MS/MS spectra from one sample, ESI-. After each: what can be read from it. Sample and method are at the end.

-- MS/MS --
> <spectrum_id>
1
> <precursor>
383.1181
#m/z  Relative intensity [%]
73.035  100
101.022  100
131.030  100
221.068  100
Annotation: Ion formula C14H23O12-; adduct and structure open. A better scan would help confirm this. Much of the strong signal is not assigned to this ion. RT 8.4 min.

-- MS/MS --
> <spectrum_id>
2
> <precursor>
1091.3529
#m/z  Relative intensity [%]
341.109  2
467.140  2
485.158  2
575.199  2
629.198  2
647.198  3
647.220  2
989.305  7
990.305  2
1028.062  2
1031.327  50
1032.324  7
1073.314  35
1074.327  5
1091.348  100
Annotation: Precursor loses NH3 to 1074.327, C2H4O2 to 1031.327. RT 8.5 min.

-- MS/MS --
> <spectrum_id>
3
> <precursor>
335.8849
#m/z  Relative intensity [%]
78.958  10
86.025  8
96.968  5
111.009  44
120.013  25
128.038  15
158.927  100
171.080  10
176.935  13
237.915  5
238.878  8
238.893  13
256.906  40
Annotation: Reads as inorganic or metal-containing ion. Estimated probability 0.80. The spectrum may be mixed. RT 8.5 min.

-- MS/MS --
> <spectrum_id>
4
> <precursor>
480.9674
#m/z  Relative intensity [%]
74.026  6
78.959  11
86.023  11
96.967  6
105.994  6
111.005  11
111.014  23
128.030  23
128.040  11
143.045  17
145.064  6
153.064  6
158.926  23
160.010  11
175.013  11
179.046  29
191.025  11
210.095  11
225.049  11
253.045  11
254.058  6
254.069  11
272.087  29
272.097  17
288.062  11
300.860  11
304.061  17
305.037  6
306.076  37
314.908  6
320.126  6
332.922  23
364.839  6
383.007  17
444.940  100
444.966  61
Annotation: Fragments with one fitting formula: 143.045 C5H7N2O3-, 74.026 C2H4NO2-. The spectrum may be mixed. RT 8.5 min.

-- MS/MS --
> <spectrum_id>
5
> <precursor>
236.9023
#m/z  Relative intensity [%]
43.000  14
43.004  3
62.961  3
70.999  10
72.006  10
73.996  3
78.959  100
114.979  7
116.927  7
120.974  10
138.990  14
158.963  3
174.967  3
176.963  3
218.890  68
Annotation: Reads as inorganic or metal-containing ion. Estimated probability 0.80. RT 8.5 min.

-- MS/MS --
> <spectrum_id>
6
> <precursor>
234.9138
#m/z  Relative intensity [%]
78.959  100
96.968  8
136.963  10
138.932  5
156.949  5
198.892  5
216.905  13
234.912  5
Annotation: Reads as inorganic or metal-containing ion. Estimated probability 0.80. RT 8.6 min.

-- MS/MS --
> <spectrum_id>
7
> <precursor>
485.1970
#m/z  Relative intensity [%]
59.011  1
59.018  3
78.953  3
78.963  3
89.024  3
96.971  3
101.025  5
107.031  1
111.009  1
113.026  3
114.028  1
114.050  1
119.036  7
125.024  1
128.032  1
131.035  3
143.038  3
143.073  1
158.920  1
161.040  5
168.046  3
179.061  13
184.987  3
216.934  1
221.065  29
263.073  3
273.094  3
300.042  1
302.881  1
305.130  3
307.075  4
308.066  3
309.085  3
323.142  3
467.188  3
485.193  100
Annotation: Fragments with one fitting formula: 101.025 C4H5O3-, 89.024 C3H5O3-. Formula candidates: C22H33N2O8S- 0.36. RT 8.6 min.

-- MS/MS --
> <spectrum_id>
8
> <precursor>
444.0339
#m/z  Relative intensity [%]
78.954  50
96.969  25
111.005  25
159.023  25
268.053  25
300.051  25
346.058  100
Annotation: Precursor loses H3PO4 to 346.058. Main product ions: 346.058 C10H13N5O7P-, 96.969 H2O4P-. Best ion formula, uncertain: C10H16N5O11P2-. Estimated probability 0.79. The spectrum may be mixed. RT 8.6 min.

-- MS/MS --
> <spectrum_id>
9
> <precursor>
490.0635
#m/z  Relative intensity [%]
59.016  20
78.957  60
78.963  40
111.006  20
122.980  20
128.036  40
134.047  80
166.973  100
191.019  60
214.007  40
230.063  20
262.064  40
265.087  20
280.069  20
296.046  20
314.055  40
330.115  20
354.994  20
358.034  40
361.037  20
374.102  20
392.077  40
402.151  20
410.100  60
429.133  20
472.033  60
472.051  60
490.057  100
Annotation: Precursor loses H2O to 472.051, HPO3 to 410.100. RT 8.7 min.

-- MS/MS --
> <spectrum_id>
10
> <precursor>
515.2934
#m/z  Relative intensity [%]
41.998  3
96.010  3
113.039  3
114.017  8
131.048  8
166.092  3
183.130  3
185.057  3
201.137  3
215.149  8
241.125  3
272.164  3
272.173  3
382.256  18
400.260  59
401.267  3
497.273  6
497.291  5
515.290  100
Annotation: Fragments: 96.010 C4H2NO2-, 41.998 CNO-. Best ion formula, uncertain: C21H39N8O7-. Estimated probability 0.65. RT 8.7 min.

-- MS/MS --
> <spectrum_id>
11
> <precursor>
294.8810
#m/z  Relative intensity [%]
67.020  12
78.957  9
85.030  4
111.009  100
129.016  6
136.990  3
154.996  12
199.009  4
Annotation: Fragments with one fitting formula: 67.020 C4H3O-. The spectrum may be mixed. RT 8.8 min.

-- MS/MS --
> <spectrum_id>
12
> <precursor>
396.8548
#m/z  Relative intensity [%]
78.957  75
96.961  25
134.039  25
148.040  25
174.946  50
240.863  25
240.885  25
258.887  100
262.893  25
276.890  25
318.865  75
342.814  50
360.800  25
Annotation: Reads as inorganic or metal-containing ion. Estimated probability 0.65. The spectrum may be mixed. RT 8.8 min.

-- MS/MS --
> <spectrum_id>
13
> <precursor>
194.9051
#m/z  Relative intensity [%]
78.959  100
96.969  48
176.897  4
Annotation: Reads as inorganic or metal-containing ion. Estimated probability 0.80. The spectrum may be mixed. RT 8.8 min.

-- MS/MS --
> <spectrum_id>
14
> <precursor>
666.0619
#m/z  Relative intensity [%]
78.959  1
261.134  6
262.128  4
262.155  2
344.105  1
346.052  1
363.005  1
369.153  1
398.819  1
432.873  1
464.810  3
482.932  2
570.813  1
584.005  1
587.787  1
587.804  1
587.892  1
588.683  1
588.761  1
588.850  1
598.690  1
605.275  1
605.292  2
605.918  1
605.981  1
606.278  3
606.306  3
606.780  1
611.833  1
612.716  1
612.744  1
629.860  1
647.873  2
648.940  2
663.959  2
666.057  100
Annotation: Reads as inorganic or metal-containing ion. Estimated probability 0.65. RT 9.6 min.

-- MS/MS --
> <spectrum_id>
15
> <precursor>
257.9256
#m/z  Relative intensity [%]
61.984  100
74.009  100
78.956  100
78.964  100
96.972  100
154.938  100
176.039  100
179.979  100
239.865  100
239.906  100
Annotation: Reads as inorganic or metal-containing ion. Estimated probability 0.65. The spectrum may be mixed. RT 9.6 min.

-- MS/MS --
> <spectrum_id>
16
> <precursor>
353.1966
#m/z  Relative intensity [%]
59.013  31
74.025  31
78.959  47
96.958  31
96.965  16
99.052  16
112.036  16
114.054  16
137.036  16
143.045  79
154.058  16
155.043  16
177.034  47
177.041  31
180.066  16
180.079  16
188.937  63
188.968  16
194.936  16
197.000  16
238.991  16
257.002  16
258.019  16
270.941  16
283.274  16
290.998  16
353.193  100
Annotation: Fragments with one fitting formula: 74.025 C2H4NO2-, 59.013 C2H3O2-. The spectrum may be mixed. RT 9.6 min.

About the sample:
Species: Homo sapiens
Instrument: ABI Sciex 6600 TripleTOF
Sample: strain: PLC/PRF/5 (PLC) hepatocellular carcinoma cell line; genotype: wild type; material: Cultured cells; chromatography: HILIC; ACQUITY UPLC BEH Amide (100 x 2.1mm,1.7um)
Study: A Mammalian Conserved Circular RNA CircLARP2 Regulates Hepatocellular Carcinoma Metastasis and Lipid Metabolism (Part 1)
